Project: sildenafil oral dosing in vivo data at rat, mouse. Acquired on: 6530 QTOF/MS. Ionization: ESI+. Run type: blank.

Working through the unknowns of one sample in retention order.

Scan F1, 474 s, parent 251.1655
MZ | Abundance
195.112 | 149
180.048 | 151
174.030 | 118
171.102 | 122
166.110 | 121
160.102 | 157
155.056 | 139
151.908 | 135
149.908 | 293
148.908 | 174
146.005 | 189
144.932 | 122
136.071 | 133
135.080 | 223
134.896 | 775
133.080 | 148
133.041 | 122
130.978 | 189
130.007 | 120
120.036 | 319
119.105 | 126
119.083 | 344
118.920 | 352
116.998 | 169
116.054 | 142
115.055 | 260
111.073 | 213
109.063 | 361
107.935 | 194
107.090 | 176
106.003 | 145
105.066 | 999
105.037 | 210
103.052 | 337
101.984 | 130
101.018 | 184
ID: Neutral losses: C3H9NO2 to 160.102. By mass alone: 171.102 C9H15O3+, 135.080 C9H11O+.

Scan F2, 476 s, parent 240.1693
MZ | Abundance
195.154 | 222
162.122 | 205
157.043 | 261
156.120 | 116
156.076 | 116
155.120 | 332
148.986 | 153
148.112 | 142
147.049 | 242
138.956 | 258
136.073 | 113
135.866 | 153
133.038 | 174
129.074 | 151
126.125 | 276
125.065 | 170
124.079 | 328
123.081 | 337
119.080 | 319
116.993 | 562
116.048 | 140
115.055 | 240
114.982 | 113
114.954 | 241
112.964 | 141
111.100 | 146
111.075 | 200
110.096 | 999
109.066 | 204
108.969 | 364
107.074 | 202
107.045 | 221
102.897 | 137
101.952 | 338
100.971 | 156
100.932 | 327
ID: Neutral losses: C6H6 to 162.122. By mass alone: 156.076 C6H10N3O2+, 148.112 C10H14N+, 110.096 C7H12N+.

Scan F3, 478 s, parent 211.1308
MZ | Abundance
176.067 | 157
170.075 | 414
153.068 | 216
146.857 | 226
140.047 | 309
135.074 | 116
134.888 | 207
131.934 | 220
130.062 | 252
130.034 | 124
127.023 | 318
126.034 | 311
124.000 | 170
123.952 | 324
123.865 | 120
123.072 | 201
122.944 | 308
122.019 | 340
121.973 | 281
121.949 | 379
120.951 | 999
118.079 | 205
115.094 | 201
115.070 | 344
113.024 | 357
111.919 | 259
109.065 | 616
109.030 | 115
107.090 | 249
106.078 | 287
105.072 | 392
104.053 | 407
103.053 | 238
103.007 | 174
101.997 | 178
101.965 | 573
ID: No confident match or formula.

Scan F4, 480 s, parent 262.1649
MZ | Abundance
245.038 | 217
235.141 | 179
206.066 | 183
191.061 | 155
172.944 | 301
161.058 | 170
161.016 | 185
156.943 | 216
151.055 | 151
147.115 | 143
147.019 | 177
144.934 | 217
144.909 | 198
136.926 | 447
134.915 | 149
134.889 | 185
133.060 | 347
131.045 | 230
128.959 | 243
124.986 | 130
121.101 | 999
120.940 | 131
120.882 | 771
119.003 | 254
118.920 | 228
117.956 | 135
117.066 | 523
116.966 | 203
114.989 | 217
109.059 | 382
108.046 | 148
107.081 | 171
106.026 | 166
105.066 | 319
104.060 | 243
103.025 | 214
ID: Ion formula probably C12H24NO5+. Some main peaks are unassigned, so the spectrum may be mixed.

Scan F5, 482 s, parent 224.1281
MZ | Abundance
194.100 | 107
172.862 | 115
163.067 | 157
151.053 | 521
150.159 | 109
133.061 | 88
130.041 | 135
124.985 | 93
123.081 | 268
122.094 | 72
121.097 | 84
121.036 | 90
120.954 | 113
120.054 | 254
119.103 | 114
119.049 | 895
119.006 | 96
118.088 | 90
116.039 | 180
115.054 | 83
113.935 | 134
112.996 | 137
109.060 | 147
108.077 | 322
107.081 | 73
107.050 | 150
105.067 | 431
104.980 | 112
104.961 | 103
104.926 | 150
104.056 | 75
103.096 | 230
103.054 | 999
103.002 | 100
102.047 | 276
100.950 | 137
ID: Fragments: 119.049 C8H7O+, 103.054 C8H7+. Composition C12H18NO3+; not identified further. Some main peaks are unassigned, so the spectrum may be mixed.

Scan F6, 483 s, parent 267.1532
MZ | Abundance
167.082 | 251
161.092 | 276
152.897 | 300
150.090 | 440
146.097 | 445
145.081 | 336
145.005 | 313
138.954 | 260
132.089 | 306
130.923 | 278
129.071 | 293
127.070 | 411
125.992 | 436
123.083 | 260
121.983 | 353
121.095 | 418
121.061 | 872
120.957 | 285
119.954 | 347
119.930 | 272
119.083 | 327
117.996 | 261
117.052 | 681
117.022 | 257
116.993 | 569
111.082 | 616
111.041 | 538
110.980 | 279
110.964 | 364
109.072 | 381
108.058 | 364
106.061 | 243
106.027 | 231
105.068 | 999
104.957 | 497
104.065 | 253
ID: Neutral losses: C6H10O4 to 121.095. By mass alone: 161.092 C6H13N2O3+, 146.097 C10H12N+.

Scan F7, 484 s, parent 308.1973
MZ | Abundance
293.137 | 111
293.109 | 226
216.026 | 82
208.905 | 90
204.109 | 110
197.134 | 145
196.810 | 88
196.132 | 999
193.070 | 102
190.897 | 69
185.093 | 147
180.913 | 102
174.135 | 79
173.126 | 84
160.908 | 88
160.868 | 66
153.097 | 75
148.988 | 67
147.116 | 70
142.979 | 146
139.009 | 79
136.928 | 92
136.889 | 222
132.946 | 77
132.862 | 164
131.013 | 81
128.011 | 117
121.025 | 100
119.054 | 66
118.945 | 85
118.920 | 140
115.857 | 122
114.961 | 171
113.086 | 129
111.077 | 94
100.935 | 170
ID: Ion formula probably C16H26N3O3+. A better scan would help confirm this. Some main peaks are unassigned, so the spectrum may be mixed.

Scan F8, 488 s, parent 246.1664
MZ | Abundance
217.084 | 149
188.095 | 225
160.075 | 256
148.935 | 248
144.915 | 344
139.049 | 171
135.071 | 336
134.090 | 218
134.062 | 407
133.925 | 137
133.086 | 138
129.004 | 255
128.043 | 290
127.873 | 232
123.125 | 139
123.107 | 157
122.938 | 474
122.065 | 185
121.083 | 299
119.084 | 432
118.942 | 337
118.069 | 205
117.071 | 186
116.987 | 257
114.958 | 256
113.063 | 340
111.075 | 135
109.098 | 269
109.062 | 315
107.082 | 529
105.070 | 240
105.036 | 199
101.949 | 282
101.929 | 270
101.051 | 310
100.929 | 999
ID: Not annotated.

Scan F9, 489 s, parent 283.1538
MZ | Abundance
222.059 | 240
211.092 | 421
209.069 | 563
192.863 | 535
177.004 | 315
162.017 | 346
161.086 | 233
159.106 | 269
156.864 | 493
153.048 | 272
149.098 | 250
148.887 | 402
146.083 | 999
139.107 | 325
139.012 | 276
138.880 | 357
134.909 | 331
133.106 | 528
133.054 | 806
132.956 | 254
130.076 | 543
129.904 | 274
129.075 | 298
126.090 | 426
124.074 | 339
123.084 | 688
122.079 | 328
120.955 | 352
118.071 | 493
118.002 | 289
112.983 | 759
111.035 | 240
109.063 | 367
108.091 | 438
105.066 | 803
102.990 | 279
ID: Ion formula probably C15H23O5+. Some main peaks are unassigned, so the spectrum may be mixed.

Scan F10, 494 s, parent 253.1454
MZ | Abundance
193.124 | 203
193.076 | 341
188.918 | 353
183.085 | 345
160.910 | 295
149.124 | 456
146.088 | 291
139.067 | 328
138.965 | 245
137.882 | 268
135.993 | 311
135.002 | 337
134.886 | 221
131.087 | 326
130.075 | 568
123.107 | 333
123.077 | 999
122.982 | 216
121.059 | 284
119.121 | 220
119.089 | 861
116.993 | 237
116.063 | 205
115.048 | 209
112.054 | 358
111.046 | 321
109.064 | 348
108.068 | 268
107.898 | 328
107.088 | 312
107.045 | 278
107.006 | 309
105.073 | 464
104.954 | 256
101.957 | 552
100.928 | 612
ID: Neutral losses: C2H4O2 to 193.124, C6H10O4 to 107.088.

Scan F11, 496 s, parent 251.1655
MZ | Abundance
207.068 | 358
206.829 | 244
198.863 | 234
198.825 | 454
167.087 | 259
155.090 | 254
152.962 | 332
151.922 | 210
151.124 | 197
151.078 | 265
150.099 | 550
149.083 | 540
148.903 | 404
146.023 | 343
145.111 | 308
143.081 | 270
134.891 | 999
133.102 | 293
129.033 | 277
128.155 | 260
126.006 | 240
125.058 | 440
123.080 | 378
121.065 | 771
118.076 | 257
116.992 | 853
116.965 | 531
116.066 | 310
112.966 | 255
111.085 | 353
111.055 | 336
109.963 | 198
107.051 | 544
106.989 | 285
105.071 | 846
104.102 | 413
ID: By mass alone: 121.065 C8H9O+.

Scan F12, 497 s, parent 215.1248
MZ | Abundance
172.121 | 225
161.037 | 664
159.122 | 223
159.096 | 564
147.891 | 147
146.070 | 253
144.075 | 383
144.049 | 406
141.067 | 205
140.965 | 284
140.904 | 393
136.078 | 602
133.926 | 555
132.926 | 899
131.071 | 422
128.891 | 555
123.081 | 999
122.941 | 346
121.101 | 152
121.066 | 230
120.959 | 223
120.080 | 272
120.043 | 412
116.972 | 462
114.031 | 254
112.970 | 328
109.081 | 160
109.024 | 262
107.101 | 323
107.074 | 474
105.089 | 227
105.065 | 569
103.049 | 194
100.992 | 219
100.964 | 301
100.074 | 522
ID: By mass alone: 120.080 C8H10N+. Possible markers: 120.080 (phenylalanine immonium).

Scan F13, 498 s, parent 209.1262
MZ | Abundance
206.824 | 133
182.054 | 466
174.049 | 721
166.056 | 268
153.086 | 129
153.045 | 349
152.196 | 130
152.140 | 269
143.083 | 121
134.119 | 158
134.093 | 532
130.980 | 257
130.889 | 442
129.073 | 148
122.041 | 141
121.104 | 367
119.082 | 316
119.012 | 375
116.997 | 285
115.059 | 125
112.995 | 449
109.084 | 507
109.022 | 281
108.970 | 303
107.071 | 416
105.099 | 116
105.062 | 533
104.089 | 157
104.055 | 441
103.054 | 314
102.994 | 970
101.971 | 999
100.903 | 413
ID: By mass alone: 119.082 C4H11N2O2+, 103.054 C8H7+.

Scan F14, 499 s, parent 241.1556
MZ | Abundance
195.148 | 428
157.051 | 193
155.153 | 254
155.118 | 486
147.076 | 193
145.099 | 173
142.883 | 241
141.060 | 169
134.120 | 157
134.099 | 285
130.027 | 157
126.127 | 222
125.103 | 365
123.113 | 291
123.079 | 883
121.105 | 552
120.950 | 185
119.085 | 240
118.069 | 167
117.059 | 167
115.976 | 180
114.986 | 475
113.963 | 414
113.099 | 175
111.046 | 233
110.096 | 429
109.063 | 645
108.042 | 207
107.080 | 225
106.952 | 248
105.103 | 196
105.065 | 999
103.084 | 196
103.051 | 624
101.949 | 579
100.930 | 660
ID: Ion formula probably C12H21N2O3+. A better scan would help confirm this. Some main peaks are unassigned, so the spectrum may be mixed.

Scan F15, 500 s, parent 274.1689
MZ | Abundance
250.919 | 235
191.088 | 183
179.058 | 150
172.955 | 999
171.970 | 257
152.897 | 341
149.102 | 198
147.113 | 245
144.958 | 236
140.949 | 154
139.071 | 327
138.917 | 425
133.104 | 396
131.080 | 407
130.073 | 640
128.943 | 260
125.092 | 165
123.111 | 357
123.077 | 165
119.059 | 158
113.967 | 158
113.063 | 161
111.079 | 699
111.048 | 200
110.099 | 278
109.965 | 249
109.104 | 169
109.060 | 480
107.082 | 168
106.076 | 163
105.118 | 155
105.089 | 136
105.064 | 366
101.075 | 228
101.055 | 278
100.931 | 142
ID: Not annotated.

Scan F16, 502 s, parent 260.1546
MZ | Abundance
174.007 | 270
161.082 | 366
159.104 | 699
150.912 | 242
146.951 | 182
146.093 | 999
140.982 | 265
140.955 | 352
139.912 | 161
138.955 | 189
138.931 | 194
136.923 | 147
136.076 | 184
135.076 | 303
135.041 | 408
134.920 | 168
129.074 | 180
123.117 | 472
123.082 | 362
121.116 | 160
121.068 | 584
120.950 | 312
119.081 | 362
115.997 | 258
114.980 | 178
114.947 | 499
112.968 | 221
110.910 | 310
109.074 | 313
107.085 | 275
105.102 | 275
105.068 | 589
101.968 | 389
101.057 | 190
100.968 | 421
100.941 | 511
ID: By mass alone: 105.102 C4H13N2O+.
